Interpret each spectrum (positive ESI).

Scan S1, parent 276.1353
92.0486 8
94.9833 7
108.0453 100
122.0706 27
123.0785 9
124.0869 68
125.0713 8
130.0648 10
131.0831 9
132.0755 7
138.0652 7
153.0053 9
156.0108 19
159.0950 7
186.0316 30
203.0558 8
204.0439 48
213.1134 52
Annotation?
Low-mass fragments fit 130.0648 C9H8N+, 124.0869 C6H10N3+, 122.0706 C6H8N3+. No formula scored well. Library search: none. Observed at 2.4 min.

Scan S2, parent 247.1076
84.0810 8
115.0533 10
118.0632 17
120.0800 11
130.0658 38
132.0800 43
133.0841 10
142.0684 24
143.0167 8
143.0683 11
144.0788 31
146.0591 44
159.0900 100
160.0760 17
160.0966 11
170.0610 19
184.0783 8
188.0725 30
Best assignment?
The ion is C13H15N2O3+. This ion alone may not settle the call. Observed at 3.1 min.

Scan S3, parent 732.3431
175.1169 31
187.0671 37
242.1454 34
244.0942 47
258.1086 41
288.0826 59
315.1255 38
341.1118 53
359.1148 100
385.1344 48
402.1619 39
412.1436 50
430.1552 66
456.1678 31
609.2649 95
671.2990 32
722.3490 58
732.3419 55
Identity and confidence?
No formula scored well. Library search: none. Observed at 3.3 min.

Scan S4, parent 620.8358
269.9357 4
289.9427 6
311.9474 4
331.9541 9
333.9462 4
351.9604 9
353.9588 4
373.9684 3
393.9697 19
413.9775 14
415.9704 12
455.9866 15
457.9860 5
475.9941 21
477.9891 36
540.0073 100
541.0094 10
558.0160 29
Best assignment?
Likely inorganic or metal-containing ion. (p = 0.80). Observed at 3.5 min.

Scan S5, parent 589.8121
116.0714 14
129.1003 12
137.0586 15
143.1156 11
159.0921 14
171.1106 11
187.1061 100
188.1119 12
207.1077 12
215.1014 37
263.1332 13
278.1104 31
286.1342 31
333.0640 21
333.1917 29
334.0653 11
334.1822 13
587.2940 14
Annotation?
No formula scored well. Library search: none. Observed at 3.8 min.

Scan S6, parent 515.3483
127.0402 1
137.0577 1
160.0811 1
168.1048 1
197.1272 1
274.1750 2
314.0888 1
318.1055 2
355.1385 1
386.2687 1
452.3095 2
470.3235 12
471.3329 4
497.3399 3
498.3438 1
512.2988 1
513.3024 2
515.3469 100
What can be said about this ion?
No formula scored well. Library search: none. Observed at 3.9 min.

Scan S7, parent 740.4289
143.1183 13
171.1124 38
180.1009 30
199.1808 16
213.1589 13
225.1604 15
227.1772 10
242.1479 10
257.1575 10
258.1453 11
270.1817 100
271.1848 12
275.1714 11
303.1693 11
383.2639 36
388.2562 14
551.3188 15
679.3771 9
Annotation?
Low-mass fragments fit 171.1124 C8H15N2O2+. No formula scored well. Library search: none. Observed at 4.3 min.

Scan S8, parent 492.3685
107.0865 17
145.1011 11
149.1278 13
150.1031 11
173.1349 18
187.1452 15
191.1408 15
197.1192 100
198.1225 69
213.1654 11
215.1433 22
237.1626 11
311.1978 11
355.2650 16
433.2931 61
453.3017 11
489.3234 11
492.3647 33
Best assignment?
Best ion formula, uncertain: C29H50NO5+. Observed at 4.6 min.

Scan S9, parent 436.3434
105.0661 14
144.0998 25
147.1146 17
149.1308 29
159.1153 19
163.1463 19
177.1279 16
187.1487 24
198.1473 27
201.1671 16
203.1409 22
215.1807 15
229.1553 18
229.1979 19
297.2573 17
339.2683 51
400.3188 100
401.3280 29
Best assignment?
The ion is C26H46NO4+. This scan alone may not settle the call. Observed at 5.3 min.

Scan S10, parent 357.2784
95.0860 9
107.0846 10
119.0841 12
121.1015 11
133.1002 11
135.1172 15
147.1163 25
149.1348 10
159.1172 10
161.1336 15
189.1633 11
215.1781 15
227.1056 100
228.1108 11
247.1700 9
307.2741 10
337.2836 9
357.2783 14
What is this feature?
The ion is C24H37O2+. Observed at 5.5 min.

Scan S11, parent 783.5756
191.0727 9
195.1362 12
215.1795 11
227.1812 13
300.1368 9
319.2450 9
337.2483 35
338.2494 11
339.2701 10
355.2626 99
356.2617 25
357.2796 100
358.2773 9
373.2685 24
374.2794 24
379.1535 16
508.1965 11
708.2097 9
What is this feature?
Best ion formula, uncertain: C48H79O8+. Observed at 6.0 min.

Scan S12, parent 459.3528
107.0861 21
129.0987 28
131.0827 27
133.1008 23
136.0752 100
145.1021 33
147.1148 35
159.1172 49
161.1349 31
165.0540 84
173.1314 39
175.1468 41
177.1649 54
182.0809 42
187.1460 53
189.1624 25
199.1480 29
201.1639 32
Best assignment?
Low-mass fragments fit 136.0752 C8H10NO+, 133.1008 C10H13+. Often a marker: 136.0752 (tyrosine immonium); isomers are possible. No formula scored well. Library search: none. Observed at 6.1 min.

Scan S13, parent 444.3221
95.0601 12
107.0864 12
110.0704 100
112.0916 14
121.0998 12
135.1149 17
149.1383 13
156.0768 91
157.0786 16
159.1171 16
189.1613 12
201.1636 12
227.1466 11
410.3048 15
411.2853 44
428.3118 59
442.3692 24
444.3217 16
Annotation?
[M+H]+ of C26H41N3O3; a weak lead is His-C20:3, CCCCCC=CCC=CCC=CCCCCCCC(=O)NC(Cc1ncc[nH]1)C(=O)O or something close to it. Observed at 6.2 min.

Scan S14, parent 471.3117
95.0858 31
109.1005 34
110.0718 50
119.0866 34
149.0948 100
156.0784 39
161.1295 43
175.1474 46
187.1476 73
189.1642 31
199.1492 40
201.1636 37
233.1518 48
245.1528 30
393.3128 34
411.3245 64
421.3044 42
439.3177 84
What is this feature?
Best ion formula, uncertain: C29H43O5+. This scan alone may not settle the call. (p = 0.74). Observed at 6.4 min.
Peak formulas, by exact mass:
- m/z 95.0858 C7H11+
- m/z 109.1005 C8H13+
- m/z 149.0948 C10H13O+
- m/z 175.1474 C13H19+
- m/z 187.1476 C14H19+
- m/z 189.1642 C14H21+
- m/z 201.1636 C15H21+
- m/z 245.1528 C16H21O2+
- m/z 393.3128 C28H41O+ loss of CH2O4

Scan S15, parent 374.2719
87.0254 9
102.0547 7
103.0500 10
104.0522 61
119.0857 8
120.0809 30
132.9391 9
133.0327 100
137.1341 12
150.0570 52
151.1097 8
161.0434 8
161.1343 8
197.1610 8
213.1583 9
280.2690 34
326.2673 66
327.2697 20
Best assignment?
C20H40NO3S+; most likely C20H39NO3S as [M+H]+. No structure assigned. Likely class: Carboxylic acids and derivatives. (p = 0.89). Observed at 7.5 min.
Peak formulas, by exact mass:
- m/z 87.0254 C4H7S+
- m/z 102.0547 C4H8NO2+
- m/z 104.0522 C4H10NS+
- m/z 119.0857 C9H11+
- m/z 120.0809 C8H10N+
- m/z 150.0570 C5H12NO2S+
- m/z 326.2673 C19H36NO3+ loss of CH4S

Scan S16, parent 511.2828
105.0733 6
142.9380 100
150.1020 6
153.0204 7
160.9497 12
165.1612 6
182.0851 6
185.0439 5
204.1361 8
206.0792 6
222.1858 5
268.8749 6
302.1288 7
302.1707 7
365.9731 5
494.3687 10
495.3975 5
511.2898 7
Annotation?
Low-mass fragments fit 150.1020 C8H12N3+. No formula scored well. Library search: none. Observed at 9.6 min.

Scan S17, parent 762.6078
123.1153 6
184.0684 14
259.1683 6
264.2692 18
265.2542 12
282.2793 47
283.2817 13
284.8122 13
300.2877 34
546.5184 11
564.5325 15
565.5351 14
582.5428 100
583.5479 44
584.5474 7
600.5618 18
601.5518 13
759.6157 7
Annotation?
C42H84NO10+; most likely C42H83NO10 as [M+H]+. No structure assigned. Observed at 9.7 min.

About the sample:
Organism or sample type: Mus musculus
Mass spectrometer: impact
Run details: extract: methanol-water (1:1); material: caecum tissue; health: healthy; method: C18 RP-UHPLC, Bruker Maxis Impact, positive ESI
Study: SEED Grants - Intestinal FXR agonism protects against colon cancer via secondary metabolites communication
